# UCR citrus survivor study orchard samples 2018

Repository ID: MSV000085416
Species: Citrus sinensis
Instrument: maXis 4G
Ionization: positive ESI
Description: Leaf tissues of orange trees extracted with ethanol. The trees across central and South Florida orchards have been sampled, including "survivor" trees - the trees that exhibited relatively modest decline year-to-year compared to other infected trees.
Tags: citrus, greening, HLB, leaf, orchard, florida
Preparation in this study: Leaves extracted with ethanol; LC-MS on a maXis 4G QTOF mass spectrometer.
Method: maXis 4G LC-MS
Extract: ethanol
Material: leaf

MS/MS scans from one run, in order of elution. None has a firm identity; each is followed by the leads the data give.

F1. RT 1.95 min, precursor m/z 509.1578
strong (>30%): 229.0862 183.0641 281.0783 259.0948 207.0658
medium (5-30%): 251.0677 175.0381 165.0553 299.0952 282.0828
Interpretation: Formula: undetermined. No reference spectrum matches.

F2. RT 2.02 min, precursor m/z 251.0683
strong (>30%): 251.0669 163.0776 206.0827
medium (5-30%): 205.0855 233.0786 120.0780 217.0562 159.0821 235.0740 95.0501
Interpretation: Formula: undetermined. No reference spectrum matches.

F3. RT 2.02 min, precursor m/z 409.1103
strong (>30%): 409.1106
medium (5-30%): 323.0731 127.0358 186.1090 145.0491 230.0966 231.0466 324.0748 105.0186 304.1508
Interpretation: Low-mass fragments fit 105.0186 C3H5O4+. Formula: undetermined. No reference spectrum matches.

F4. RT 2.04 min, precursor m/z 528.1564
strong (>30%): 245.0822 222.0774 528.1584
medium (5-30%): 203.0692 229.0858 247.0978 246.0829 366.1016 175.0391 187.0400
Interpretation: Best ion formula, uncertain: C23H30NO11S+. A better scan would help confirm this.

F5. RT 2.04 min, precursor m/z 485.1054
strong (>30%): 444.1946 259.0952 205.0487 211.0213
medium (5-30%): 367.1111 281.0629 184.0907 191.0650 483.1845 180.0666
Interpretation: Best ion formula, uncertain: C22H22NaO11+. This ion alone may not settle the call.

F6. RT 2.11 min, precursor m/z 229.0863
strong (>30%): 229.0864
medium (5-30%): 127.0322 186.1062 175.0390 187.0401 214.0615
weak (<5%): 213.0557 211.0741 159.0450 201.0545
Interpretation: Composition C14H13O3+; not identified further. Possibly formed in the source.

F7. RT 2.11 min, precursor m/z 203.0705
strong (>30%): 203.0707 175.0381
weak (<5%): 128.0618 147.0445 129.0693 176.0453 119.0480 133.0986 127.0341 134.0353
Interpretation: Composition C12H11O3+; not identified further. A better scan would help confirm this.

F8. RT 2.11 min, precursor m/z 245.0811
strong (>30%): 203.0713 [C12H11O3+ loss of C2H2O] 175.0391 [C10H7O3+ loss of C4H6O]
medium (5-30%): 204.0729 189.0553 [C11H9O3+ loss of C3H4O] 245.0799 [C14H13O4+ (precursor)] 187.0389 [C11H7O3+ loss of C3H6O] 131.0480 147.0434 [C9H7O2+ loss of C5H6O2] 211.0768 190.0591
Interpretation: Composition C14H13O4+; not identified further. Class: Coumarins and derivatives. A better scan would help confirm this.
Structure candidates for C14H14O5 [M+H-H2O]+, most likely first: Khellactone, CC1(C)Oc2ccc3ccc(=O)oc3c2C(O)C1O, p=0.30; CC1(C)Oc2c(ccc3ccc(=O)oc23)C(O)C1O, p=0.05; not listed, p=0.65

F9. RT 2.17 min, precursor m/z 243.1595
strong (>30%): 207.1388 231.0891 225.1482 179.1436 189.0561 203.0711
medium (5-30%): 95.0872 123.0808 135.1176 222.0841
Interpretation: C13H23O4+; most likely C13H22O4 as [M+H]+. No structure assigned.

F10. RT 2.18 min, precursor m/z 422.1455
strong (>30%): 134.0602 [C8H8NO+] 260.0929 [C14H14NO4+] 176.0707 [C10H10NO2+]
medium (5-30%): 225.1506 [C16H19N+•] 242.1182 [C15H16NO2+] 260.1295 [C15H18NO3+] 243.1594 188.0704 [C11H10NO2+] 207.1391 [C13H19O2+] 86.0968 [C5H12N+]
Interpretation: Best ion formula, uncertain: C20H24NO9+. A better scan would help confirm this.

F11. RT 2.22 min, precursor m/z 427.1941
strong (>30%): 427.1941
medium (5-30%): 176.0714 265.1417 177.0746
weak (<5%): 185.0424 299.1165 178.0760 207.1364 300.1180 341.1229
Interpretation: Best ion formula, uncertain: C19H32NaO9+. This ion alone may not settle the call.

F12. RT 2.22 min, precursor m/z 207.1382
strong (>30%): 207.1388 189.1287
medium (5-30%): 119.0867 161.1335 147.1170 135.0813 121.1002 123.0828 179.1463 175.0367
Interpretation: Composition C13H19O2+; not identified further. A better scan would help confirm this.

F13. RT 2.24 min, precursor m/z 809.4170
strong (>30%): 225.1488 [C13H21O3+] 243.1598 [C13H23O4+] 207.1381 [C13H19O2+]
medium (5-30%): 179.1428 [C12H19O+] 226.1519 244.1628 208.1414 123.0805 [C8H11O+] 189.1281 [C13H17O+]
weak (<5%): 161.1321
Interpretation: Best ion formula, uncertain: C38H65O18+.

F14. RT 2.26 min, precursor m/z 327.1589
strong (>30%): 327.1605 [C20H23O4+ (precursor)]
medium (5-30%): 239.0702 [C15H11O3+ loss of C5H12O] 285.1121 [C17H17O4+ loss of C3H6] 271.0968 [C16H15O4+ loss of C4H8] 241.0497 [C14H9O4+ loss of C6H14] 297.1146 213.0562 259.0996 241.0835 147.0442 [C9H7O2+]
Interpretation: C20H23O4+; most likely C20H22O4 as [M+H]+. No structure assigned. A better scan would help confirm this.
Structure candidates for C20H22O4 [M+H]+, most likely first: Dentatin, C=CC(C)(C)c1c2c(c(OC)c3ccc(=O)oc13)C=CC(C)(C)O2, p=0.22; Dehydrodieugenol, C=CCc1cc(OC)c(O)c(-c2cc(CC=C)cc(OC)c2O)c1, p=0.13; C=CCc1cc(OC)c(O)c(-c2cc(CC=C)c(O)c(OC)c2)c1, p=0.10; not listed, p=0.55

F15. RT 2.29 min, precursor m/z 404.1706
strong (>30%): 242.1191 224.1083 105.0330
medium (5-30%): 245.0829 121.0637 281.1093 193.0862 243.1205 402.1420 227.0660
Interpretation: C21H26NO7+; most likely C21H25NO7 as [M+H]+. No structure assigned.

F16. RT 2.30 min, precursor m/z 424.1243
strong (>30%): 176.0706 [C10H10NO2+] 203.0699 [C12H11O3+]
medium (5-30%): 261.1234 177.0737 424.1247 [C19H22NO10+ (precursor)] 204.0728 175.0392 [C10H7O3+] 245.0800
weak (<5%): 262.1259 179.0494 [C13H7O+]
Interpretation: C19H22NO10+; most likely C19H21NO10 as [M+H]+. No structure assigned.
Structure candidates for C19H21NO10 [M+H]+, most likely first: Cn1c(=O)cc(OC2OC(COC(=O)CC(=O)O)C(O)C(O)C2O)c2ccccc21 (in silico), p=0.16; not listed, p=0.84

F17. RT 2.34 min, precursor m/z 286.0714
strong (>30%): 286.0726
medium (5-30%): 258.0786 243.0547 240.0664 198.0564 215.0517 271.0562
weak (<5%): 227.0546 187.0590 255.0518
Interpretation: Best ion formula, uncertain: C15H12NO5+.

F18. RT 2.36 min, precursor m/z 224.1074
strong (>30%): 105.0337 [C7H5O+] 224.1081 [C15H14NO+ (precursor)]
medium (5-30%): 206.0543 121.0285 106.0343
weak (<5%): 205.0489 176.0494 203.0692 177.0511 152.0636
Interpretation: Best ion formula, uncertain: C15H14NO+. Possibly formed in the source.

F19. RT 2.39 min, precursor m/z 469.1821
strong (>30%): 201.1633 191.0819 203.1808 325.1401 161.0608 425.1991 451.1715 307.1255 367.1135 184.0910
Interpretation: Precursor loses H2O to 451.1715. Formula: undetermined. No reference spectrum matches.

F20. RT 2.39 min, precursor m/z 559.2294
strong (>30%): 559.2302 [C28H35N2O10+ (precursor)] 207.0664 [C11H11O4+] 160.0759 [C10H10NO+]
medium (5-30%): 175.0393 [C10H7O3+] 191.1186 [C11H15N2O+] 148.0752 [C9H10NO+] 152.0708 [C8H10NO2+] 147.0447 [C9H7O2+] 208.0689 119.0494 [C8H7O+]
Interpretation: C28H35N2O10+; most likely C28H34N2O10 as [M+H]+. No structure assigned.
Structure candidates for C28H34N2O10 [M+H]+, most likely first: CNCCc1c[nH]c2ccc(OC3OC(COC(=O)C=Cc4cc(OC)c(O)c(OC)c4)C(O)C(O)C3O)cc12 (in silico), p=0.16; not listed, p=0.84

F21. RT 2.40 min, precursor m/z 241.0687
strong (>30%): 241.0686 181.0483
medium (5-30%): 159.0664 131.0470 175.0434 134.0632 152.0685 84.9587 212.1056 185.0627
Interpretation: Tentatively triacetin, CC(=O)OCC(COC(C)=O)OC(C)=O (C9H14O6, [M+Na]+).

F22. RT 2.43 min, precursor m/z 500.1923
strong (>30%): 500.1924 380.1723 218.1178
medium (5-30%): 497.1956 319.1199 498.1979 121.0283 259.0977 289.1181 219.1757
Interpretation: Formula: undetermined. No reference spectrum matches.

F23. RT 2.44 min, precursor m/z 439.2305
strong (>30%): 439.2310 [C21H36NaO8+ (precursor)] 203.0531 [C6H12NaO6+]
weak (<5%): 185.1150 [C8H18NaO3+] 259.1700 163.1342 121.0278 [C7H5O2+] 204.0580 437.2197 193.0544 318.1346
Interpretation: Best ion formula, uncertain: C21H36NaO8+. A better scan would help confirm this.

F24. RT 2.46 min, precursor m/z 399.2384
strong (>30%): 219.1749 [C15H23O+] 201.1646 [C15H21+] 145.1012 [C11H13+] 161.1329 [C12H17+]
medium (5-30%): 159.1172 [C12H15+] 95.0857 [C7H11+] 135.1176 [C10H15+] 220.1804 125.0964 [C8H13O+] 109.1006 [C8H13+]
Interpretation: C21H35O7+; most likely C21H34O7 as [M+H]+. No structure assigned.

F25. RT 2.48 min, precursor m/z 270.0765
strong (>30%): 270.0764 [C15H12NO4+ (precursor)]
medium (5-30%): 227.0571 [C13H9NO3+•] 199.0650 242.0812 [C14H12NO3+ loss of CO]
weak (<5%): 143.0736 [C10H9N+•] 228.1005 228.0639 183.0650 240.0685 182.0600 [C12H8NO+ loss of C3H4O3]
Interpretation: Best ion formula, uncertain: C15H12NO4+. A better scan would help confirm this.

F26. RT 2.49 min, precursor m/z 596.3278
strong (>30%): 596.3281 [C27H50NO13+ (precursor)]
medium (5-30%): 330.2649 [C18H36NO4+] 348.2755 [C18H38NO5+]
weak (<5%): 183.0661 [C9H11O4+] 234.1116 331.2652 312.2551 207.0654 [C11H11O4+] 273.0577 294.2426 [C18H32NO2+]
Interpretation: Best ion formula, uncertain: C27H50NO13+. A better scan would help confirm this.

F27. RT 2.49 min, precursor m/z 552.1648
strong (>30%): 203.0704 [C12H11O3+] 423.1232 [C19H23N2O7S+]
medium (5-30%): 552.1655 [C24H30N3O10S+ (precursor)] 175.0390 [C10H7O3+] 245.0809 179.0483 [C5H11N2O3S+] 204.0744 424.1245 187.0392 477.1305
Interpretation: C24H30N3O10S+; most likely C24H29N3O10S as [M+H]+. No structure assigned. Class: Carboxylic acids and derivatives.
Structure candidates for C24H29N3O10S [M+H]+, most likely first: CC1(C)Oc2ccc3ccc(=O)oc3c2C(SCC(NC(=O)CCC(N)C(=O)O)C(=O)NCC(=O)O)C1O (in silico), p=0.16; not listed, p=0.84

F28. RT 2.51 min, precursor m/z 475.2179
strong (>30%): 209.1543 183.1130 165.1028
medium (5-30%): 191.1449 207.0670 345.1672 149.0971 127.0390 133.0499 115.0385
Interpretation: Best ion formula, uncertain: C22H35O11+. A better scan would help confirm this.

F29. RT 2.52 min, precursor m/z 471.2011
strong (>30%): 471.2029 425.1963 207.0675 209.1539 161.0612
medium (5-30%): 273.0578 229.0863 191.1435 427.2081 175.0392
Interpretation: Composition C26H31O8+; not identified further. A better scan would help confirm this.

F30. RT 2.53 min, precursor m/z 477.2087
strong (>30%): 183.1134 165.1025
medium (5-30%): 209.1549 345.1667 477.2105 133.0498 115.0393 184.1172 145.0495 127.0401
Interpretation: Precursor loses C5H8O4 to 345.1667. Low-mass fragments fit 165.1025 C9H13N2O+, 133.0498 C5H9O4+, 115.0393 C5H7O3+. Formula: undetermined. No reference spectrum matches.
